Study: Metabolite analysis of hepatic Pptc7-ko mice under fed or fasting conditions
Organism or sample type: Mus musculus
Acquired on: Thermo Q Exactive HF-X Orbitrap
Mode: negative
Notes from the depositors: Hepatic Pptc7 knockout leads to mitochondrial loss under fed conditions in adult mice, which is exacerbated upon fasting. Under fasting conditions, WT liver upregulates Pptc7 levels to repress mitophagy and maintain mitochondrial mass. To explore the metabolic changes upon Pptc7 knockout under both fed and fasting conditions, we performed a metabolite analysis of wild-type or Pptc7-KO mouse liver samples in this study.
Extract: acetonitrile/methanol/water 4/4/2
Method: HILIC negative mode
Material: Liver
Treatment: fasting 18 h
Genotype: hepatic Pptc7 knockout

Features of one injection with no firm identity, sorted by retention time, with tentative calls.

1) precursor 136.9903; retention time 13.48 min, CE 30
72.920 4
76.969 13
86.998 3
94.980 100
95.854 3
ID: Ion formula probably C3H5O4S-. Confidence 0.54.
Peaks: 76.969 CHO2S- (loss of C2H4O2); 94.980 CH3O3S- (loss of C2H2O)

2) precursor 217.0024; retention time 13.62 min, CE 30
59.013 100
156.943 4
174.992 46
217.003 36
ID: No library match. Candidate ion formulas, none certain: C4H11O6P2- (75% of fragment height). Losses from the precursor: C2H2O to 174.992.

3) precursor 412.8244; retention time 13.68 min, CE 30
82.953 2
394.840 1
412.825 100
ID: Likely inorganic or metal-containing ion. This scan alone may not settle the call. Confidence 0.78.
